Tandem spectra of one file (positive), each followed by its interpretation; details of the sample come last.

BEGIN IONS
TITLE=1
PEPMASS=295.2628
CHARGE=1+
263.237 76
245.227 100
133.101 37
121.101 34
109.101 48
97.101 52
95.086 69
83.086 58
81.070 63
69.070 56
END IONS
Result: Tentatively the lipid FA 18:1;O methyl ester (C19H36O3, [M+H-H2O]+). Estimated probability 0.66. RT 8.8 min.
Peaks: m/z 263.237 C18H31O+ (loss of CH4O); m/z 245.227 C18H29+ (loss of CH6O2); m/z 133.101 C10H13+ (loss of C9H22O2); m/z 121.101 C9H13+ (loss of C10H22O2); m/z 109.101 C8H13+ (loss of C11H22O2); m/z 97.101 C7H13+ (loss of C12H22O2); m/z 95.086 C7H11+; m/z 83.086 C6H11+; m/z 81.070 C6H9+; m/z 69.070 C5H9+

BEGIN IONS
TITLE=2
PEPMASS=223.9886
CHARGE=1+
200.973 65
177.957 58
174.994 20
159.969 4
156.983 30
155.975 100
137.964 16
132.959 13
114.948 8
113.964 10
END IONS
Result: Likely inorganic or metal-containing ion. Estimated probability 0.80. RT 8.9 min.

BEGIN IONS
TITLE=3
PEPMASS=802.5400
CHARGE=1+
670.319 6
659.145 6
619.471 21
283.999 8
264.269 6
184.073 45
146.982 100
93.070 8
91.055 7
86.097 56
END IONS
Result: Composition C44H78NNaO8P+; not identified further. Estimated probability 0.97. RT 8.8 min.
Peaks: m/z 264.269 C18H34N+; m/z 146.982 C2H5NaO4P+; m/z 93.070 C7H9+; m/z 91.055 C7H7+; m/z 86.097 C5H12N+

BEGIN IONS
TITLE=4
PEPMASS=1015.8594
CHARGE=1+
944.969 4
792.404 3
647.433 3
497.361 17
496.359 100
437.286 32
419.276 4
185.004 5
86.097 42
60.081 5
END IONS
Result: Small ions: 86.097 C5H12N+, 60.081 C3H10N+. RT 8.8 min.

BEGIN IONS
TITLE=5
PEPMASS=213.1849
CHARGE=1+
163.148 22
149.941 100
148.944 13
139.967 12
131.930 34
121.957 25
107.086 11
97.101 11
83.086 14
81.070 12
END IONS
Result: Composition C13H25O2+; not identified further. Some main peaks are unassigned, so the spectrum may be mixed. RT 8.8 min.

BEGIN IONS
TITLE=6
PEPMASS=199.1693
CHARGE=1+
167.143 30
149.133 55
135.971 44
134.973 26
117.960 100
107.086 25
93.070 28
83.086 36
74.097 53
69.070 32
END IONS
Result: Likely formula C12H22O2 ([M+H]+, ion C12H23O2+). Estimated probability 0.74. RT 8.8 min.
Peaks: m/z 167.143 C11H19O+ (loss of CH4O); m/z 149.133 C11H17+ (loss of CH6O2); m/z 107.086 C8H11+ (loss of C4H12O2); m/z 93.070 C7H9+ (loss of C5H14O2); m/z 83.086 C6H11+ (loss of C6H12O2); m/z 69.070 C5H9+ (loss of C7H14O2)

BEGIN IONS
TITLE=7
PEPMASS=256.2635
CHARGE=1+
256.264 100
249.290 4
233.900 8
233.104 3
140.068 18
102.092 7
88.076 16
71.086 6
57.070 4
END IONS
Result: Composition C16H34NO+; not identified further. RT 8.8 min.

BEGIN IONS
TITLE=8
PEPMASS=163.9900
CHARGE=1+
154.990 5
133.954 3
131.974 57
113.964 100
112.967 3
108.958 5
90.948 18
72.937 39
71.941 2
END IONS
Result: Likely inorganic or metal-containing ion. Estimated probability 0.80. RT 8.7 min.

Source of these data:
Species: Mus musculus
Acquired on: Q Exactive
Run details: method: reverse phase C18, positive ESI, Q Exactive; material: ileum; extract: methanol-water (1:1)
Data set: ABX 3D Mouse Plates 1-16
Keywords: 3DMouse
Accession: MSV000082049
